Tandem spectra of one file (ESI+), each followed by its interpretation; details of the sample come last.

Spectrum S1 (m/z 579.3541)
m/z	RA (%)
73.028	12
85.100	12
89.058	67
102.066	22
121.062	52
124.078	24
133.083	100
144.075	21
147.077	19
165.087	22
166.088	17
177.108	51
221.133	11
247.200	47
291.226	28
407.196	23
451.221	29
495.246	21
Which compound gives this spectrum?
By mass alone: 89.058 C4H9O2+, 85.100 C6H13+, 73.028 C3H5O2+. Retention 6.9 min.

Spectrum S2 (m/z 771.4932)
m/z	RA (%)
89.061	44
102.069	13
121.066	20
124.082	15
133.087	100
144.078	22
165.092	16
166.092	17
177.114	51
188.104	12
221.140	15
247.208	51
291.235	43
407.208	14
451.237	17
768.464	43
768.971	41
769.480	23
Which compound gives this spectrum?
By mass alone: 89.061 C4H9O2+. Retention 6.9 min.

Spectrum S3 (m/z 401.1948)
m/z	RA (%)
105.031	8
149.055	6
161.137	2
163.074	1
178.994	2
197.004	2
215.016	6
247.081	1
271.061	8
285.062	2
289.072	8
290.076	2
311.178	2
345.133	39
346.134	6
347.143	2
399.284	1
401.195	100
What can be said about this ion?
Neutral losses: C4H8 to 345.133. Retention 6.4 min.

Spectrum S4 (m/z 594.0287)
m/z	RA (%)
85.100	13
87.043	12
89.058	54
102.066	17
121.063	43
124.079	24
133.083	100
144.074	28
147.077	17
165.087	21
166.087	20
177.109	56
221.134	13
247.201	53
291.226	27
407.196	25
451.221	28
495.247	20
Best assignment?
By mass alone: 89.058 C4H9O2+, 87.043 C4H7O2+, 85.100 C6H13+. Retention 6.9 min.

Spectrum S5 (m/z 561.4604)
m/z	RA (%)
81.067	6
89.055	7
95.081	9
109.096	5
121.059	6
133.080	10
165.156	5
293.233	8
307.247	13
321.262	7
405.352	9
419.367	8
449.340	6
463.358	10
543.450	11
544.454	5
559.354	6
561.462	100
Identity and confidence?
Neutral losses: H2O to 543.450. Retention 6.8 min.

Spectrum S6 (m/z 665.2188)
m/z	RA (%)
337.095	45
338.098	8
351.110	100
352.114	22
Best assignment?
Formula candidates: C42H33O8+ (score 0.12, explains 100%). Retention 6.3 min.

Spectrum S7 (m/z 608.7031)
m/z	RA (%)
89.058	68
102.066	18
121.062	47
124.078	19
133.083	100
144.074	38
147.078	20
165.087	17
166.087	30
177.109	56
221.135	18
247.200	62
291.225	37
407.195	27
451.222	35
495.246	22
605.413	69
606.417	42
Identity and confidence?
By mass alone: 89.058 C4H9O2+. Retention 6.9 min.

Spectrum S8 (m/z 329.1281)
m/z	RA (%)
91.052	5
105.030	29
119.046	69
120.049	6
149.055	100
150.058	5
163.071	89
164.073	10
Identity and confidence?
Formula candidates: C13H21N4O4S+ (score 0.10, explains 95%). Retention 6.4 min.

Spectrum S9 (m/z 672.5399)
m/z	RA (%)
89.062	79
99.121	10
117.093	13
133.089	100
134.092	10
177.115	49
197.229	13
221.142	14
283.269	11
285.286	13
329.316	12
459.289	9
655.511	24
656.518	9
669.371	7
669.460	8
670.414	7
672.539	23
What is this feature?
Tentative composition C38H74NO8+. A better scan would help confirm this. (p = 0.72). Retention 8.0 min.
Peak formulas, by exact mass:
- 117.093 = C6H13O2+
- 197.229 = C14H29+
- 655.511 = C38H71O8+
- 656.518 = C37H70NO8+
- 672.539 = C38H74NO8+ (precursor)

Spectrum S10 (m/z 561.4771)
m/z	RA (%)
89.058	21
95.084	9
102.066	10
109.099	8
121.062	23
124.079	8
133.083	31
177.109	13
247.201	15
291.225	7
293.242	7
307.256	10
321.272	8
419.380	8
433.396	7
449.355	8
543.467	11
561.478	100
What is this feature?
Neutral losses: H2O to 543.467. By mass alone: 89.058 C4H9O2+. Retention 6.9 min.

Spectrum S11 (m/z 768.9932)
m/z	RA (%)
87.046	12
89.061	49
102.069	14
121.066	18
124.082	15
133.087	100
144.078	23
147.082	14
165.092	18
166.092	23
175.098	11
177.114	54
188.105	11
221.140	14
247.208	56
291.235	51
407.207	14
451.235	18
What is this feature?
By mass alone: 89.061 C4H9O2+, 87.046 C4H7O2+. Retention 6.9 min.

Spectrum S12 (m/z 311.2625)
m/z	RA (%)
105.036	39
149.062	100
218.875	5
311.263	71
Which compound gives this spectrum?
Tentative composition C19H35O3+. This ion alone may not settle the call. Much of the strong signal is not assigned to this ion. Retention 7.7 min.

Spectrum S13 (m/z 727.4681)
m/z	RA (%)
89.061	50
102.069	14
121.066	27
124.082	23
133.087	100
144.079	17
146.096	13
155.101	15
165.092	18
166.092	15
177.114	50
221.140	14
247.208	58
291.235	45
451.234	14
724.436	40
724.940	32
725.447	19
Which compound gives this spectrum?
By mass alone: 89.061 C4H9O2+. Retention 6.9 min.

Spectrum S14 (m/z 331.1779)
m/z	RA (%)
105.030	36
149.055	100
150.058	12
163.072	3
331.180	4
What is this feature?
Formula candidates: C15H28N2O4P+ (score 0.14, explains 83%). Retention 6.4 min.

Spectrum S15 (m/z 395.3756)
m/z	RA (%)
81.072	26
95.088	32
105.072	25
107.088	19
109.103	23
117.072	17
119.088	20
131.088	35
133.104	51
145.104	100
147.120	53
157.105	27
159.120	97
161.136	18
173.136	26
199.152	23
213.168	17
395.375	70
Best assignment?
By mass alone: 109.103 C8H13+. Retention 7.9 min.

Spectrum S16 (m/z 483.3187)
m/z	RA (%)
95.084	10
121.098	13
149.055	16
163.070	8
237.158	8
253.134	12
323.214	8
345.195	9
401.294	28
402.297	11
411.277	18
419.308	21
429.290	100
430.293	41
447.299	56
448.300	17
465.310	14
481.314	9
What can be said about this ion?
Formula candidates: C29H43N2O4+ (score 0.44, explains 88%); C24H43N4O6+ (score 0.27, explains 89%). Neutral losses: H2O to 465.310, 2 H2O to 447.299, 3 H2O to 429.290. Retention 6.3 min.

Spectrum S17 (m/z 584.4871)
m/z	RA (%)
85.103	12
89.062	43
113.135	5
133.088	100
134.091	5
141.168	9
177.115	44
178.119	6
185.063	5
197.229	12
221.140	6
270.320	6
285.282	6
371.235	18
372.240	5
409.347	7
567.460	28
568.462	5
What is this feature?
Neutral losses: NH3 to 567.460. By mass alone: 89.062 C4H9O2+. Retention 7.9 min.

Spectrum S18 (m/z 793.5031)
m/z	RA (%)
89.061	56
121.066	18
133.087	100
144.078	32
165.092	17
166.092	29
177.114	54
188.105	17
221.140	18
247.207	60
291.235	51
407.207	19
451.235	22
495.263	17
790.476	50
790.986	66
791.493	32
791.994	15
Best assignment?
By mass alone: 89.061 C4H9O2+. Retention 6.9 min.

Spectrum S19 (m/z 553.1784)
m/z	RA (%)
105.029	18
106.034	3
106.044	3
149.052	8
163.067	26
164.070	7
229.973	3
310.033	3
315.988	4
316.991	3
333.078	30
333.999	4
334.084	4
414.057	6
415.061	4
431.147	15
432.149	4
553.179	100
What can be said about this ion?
Formula candidates: C24H33N4O7S2+ (score 0.34, explains 97%). Retention 6.8 min.

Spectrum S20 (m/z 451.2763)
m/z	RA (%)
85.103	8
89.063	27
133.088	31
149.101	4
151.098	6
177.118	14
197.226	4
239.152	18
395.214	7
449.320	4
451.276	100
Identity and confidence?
Neutral losses: C4H8 to 395.214. By mass alone: 85.103 C6H13+. Retention 7.9 min.

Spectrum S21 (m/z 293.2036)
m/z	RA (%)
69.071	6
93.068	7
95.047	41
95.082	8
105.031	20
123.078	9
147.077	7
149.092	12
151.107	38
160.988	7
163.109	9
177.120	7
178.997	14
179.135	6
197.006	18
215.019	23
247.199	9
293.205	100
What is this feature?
Neutral losses: CH2O2 to 247.199. By mass alone: 69.071 C5H9+. Retention 6.3 min.

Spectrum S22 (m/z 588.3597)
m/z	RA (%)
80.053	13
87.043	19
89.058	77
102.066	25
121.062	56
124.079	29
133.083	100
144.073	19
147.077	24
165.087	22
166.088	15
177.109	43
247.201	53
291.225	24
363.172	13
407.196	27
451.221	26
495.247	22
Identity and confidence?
By mass alone: 89.058 C4H9O2+, 87.043 C4H7O2+. Retention 6.9 min.

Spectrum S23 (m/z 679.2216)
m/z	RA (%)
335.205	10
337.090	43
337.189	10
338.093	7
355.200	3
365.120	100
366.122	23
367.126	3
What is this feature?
Formula candidates: C32H39O16+ (score 0.44, explains 87%); C39H35O11+ (score 0.15, explains 87%); C27H39N2O18+ (score 0.14, explains 90%). Retention 6.7 min.

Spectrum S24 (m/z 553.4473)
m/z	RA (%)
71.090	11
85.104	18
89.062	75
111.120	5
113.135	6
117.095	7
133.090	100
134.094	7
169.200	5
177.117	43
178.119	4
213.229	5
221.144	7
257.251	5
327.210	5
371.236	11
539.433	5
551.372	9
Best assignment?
Tentative composition C28H61N2O8+. This ion alone may not settle the call. (p = 0.73). Retention 7.3 min.
Peak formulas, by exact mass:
- 113.135 = C8H17+
- 327.210 = C13H31N2O7+
- 371.236 = C15H35N2O8+
- 539.433 = C27H59N2O8+

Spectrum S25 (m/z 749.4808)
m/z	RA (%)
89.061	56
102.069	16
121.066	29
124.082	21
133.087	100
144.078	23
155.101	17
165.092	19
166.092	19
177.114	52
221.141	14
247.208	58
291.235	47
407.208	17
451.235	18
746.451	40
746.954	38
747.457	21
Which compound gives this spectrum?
By mass alone: 89.061 C4H9O2+. Retention 6.9 min.

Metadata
Species: Homo sapiens
Acquired on: maXis
Preparation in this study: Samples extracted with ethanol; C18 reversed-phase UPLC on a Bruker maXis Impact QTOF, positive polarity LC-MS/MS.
Method: C18 RP-UPLC maXis Impact positive mode
Material: oral cavity swab
Clinical group: healthy late preterm infant
Repository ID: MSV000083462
